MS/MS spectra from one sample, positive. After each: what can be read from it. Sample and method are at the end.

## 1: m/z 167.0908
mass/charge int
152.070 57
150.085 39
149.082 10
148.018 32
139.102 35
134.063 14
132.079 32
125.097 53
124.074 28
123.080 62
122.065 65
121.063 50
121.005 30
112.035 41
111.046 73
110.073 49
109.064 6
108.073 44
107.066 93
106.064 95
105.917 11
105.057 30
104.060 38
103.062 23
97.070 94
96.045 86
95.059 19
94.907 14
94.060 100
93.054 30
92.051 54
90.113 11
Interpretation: By mass alone: 93.054 C3H9O3+. Eluted at 126 s.

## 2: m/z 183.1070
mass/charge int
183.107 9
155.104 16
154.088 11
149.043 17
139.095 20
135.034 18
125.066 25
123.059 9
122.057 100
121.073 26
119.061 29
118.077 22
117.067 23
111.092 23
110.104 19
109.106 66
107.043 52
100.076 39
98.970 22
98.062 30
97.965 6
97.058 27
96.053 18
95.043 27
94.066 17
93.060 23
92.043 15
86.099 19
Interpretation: Precursor loses C2H2O3 to 109.106, C3H9NO2 to 92.043. Eluted at 170 s.

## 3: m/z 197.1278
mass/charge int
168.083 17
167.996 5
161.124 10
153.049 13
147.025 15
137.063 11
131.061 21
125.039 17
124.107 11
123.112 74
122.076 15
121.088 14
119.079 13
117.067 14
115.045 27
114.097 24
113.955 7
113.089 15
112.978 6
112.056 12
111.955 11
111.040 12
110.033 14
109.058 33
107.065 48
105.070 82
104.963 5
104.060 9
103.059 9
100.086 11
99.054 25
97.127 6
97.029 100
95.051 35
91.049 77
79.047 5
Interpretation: Precursor loses C6H6 to 119.079. By mass alone: 105.070 C8H9+. Eluted at 103 s.

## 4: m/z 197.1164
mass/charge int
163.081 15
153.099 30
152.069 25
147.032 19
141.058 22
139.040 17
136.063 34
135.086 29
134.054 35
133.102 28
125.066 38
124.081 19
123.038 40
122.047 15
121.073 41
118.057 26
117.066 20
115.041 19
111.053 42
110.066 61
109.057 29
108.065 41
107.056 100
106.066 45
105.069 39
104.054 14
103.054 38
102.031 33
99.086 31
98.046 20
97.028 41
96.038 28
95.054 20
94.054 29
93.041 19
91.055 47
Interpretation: By mass alone: 133.102 C10H13+, 91.055 C7H7+. Eluted at 128 s.

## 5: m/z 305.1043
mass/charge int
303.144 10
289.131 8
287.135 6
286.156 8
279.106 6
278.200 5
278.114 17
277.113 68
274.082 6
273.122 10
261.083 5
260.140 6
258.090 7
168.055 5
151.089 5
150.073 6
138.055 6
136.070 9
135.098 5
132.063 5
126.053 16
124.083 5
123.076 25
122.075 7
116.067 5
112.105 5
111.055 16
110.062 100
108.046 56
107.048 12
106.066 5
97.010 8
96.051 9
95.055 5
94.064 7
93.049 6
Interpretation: By mass alone: 111.055 C5H7N2O+, 106.066 C7H8N+. Eluted at 130 s.

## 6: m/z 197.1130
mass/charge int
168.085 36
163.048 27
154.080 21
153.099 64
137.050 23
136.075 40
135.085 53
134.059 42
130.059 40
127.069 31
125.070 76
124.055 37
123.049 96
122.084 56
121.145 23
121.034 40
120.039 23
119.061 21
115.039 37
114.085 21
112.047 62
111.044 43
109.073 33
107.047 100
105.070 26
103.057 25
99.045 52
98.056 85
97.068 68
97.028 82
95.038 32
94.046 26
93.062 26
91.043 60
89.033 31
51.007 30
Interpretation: Not annotated. Eluted at 185 s.

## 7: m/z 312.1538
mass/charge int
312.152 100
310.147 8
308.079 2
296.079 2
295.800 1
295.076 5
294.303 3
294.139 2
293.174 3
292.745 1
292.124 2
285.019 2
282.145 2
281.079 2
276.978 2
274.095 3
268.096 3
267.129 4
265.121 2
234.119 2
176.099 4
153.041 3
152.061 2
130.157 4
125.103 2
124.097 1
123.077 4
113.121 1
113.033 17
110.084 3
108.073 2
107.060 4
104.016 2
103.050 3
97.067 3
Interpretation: Precursor loses H2O to 294.139, CH3NO to 267.129. By mass alone: 130.157 C8H20N+, 113.033 C4H5N2O2+. Eluted at 167 s.

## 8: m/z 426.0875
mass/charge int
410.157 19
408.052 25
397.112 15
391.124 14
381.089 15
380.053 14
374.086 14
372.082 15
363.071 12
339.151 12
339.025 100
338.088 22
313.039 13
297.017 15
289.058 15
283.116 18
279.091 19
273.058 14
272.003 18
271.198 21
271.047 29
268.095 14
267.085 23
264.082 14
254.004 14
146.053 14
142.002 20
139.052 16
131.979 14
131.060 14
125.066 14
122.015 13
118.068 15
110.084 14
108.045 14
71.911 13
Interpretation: By mass alone: 108.045 C6H6NO+. Eluted at 180 s.

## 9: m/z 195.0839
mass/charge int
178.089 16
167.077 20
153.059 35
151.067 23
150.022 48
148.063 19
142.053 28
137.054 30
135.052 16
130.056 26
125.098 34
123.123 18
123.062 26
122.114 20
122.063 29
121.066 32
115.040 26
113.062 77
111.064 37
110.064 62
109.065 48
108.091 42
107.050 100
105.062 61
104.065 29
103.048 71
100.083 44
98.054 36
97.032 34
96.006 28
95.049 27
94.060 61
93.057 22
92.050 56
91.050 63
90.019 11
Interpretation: By mass alone: 109.065 C7H9O+. Eluted at 172 s.

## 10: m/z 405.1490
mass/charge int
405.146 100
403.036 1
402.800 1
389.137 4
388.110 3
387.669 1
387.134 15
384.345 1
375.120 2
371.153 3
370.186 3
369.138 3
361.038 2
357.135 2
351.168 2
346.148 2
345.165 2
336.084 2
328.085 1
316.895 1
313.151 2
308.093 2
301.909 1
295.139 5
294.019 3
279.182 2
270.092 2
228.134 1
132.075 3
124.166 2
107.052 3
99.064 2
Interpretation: Ion formula probably C21H18FN6O2+. Eluted at 115 s.

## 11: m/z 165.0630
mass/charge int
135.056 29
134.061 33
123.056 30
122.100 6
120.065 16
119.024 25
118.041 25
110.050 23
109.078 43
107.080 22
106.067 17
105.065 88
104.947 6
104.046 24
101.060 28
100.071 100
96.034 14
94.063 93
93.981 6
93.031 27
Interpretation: By mass alone: 120.065 C4H10NO3+. Eluted at 163 s.

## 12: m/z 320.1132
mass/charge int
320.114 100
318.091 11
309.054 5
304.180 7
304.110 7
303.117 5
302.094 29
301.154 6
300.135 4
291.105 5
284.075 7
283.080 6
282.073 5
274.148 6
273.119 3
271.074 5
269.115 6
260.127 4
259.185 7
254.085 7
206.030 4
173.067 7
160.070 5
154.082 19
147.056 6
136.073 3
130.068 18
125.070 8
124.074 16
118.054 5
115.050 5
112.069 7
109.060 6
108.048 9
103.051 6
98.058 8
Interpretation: Ion formula probably C16H18NO6+. This spectrum alone may not be enough to confirm it. Eluted at 168 s.

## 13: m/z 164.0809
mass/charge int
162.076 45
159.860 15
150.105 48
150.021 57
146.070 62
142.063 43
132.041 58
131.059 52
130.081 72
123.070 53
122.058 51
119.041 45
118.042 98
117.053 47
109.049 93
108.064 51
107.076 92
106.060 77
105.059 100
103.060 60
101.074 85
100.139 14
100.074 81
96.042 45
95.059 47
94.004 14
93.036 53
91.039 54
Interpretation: Precursor loses H2O to 146.070. Eluted at 129 s.

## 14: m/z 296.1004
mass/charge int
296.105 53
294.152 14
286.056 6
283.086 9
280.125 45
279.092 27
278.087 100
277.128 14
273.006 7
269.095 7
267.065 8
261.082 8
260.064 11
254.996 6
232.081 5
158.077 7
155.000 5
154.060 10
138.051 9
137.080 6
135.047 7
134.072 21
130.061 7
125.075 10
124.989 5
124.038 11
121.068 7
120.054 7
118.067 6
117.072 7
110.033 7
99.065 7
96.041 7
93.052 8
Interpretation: Precursor loses H2O to 278.087. By mass alone: 110.033 C4H4N3O+, 99.065 C3H7N4+. Eluted at 174 s.

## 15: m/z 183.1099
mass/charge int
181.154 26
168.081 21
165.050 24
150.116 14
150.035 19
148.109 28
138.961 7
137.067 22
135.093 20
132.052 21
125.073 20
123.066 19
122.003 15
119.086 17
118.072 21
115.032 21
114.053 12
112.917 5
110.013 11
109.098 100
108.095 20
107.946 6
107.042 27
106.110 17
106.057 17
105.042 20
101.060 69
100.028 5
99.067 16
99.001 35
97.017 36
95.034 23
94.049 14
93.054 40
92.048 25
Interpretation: Precursor loses C2H6O to 137.067. Eluted at 133 s.

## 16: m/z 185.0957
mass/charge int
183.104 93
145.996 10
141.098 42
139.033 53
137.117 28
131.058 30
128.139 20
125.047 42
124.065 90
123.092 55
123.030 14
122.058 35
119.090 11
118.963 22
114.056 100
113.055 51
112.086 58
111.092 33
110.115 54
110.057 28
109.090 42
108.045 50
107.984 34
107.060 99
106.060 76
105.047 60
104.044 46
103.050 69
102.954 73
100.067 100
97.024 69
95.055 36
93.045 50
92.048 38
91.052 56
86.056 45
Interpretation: Unassigned. Eluted at 160 s.

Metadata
Organism: Bacteria (unidentified marine isolate)
Acquired on: micrOTOF-Q II
Medium: A1 liquid medium
Insecticidal activity class: C
Extract: ethyl acetate
Method: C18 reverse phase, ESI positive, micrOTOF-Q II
Material: bacterial culture extract
Dataset: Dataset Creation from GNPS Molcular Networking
